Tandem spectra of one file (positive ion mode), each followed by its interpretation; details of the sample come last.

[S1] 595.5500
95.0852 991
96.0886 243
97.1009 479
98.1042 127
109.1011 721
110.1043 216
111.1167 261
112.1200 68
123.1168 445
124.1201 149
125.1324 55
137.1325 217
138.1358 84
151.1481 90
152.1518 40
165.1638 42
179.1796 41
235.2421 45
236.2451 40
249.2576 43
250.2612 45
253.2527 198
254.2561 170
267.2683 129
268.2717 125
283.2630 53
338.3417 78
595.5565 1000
Small ions: 151.1481 C11H19+, 137.1325 C10H17+, 125.1324 C9H17+, 123.1168 C9H15+, 111.1167 C8H15+, 109.1011 C8H13+, 97.1009 C7H13+, 95.0852 C7H11+. No confident formula. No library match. Retention 24.7 min.

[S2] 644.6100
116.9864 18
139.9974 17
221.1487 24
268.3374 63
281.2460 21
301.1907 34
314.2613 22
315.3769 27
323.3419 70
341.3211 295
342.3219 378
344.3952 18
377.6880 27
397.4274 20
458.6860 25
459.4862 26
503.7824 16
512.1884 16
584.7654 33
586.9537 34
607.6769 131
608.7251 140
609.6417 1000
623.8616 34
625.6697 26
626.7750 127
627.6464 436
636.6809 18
Ion formula probably C39H80NO5+. The selected precursor is its M+2 isotope peak. Retention 25.0 min.

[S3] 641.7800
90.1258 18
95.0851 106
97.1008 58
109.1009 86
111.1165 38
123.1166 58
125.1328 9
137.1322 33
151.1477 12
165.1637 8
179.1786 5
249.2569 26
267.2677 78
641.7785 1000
Small ions: 165.1637 C12H21+, 151.1477 C11H19+, 137.1322 C10H17+, 125.1328 C9H17+, 123.1166 C9H15+, 111.1165 C8H15+, 109.1009 C8H13+, 97.1008 C7H13+, 95.0851 C7H11+. No confident formula. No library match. Retention 24.8 min.

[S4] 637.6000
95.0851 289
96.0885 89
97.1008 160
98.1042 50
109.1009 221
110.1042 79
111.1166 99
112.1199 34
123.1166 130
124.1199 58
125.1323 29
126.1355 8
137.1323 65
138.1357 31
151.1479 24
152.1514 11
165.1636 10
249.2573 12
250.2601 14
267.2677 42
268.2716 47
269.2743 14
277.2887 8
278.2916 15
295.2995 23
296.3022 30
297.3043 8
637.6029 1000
Small ions: 151.1479 C11H19+, 137.1323 C10H17+, 125.1323 C9H17+, 123.1166 C9H15+, 111.1166 C8H15+, 109.1009 C8H13+, 97.1008 C7H13+, 95.0851 C7H11+. No confident formula. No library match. Retention 25.7 min.

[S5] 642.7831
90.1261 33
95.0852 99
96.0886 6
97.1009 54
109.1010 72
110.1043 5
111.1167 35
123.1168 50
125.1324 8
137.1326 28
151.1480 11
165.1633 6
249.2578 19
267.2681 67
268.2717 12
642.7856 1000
Small ions: 165.1633 C12H21+, 151.1480 C11H19+, 137.1326 C10H17+, 125.1324 C9H17+, 123.1168 C9H15+, 111.1167 C8H15+, 109.1010 C8H13+, 97.1009 C7H13+, 95.0852 C7H11+. No confident formula. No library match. Retention 24.8 min.

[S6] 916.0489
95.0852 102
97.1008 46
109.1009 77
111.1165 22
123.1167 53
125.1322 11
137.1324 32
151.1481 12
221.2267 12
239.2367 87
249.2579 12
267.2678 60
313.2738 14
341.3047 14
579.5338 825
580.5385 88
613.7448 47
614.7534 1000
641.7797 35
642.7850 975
Small ions: 123.1167 C9H15+, 109.1009 C8H13+, 95.0852 C7H11+. No confident formula. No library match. Retention 29.0 min.

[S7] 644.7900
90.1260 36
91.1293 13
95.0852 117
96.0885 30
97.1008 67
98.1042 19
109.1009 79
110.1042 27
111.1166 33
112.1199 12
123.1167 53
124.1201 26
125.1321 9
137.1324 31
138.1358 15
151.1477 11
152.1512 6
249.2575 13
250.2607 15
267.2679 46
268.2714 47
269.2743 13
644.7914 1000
Small ions: 151.1477 C11H19+, 137.1324 C10H17+, 125.1321 C9H17+, 123.1167 C9H15+, 111.1166 C8H15+, 109.1009 C8H13+, 97.1008 C7H13+, 95.0852 C7H11+. No confident formula. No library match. Retention 24.8 min.

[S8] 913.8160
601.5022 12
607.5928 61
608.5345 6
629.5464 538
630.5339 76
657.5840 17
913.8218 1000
Ion C57H110NaO6+, likely [M+Na]+ of C57H110O6; structure open. Likely class: Glycerolipids. A better scan would help confirm this. Estimated probability 0.91. Retention 29.9 min.
Assigned peaks: 629.5464 = C39H74NaO4+; 913.8218 = C57H110NaO6+ (precursor)

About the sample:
Mass spectrometer: LTQ Velos ETD
Sample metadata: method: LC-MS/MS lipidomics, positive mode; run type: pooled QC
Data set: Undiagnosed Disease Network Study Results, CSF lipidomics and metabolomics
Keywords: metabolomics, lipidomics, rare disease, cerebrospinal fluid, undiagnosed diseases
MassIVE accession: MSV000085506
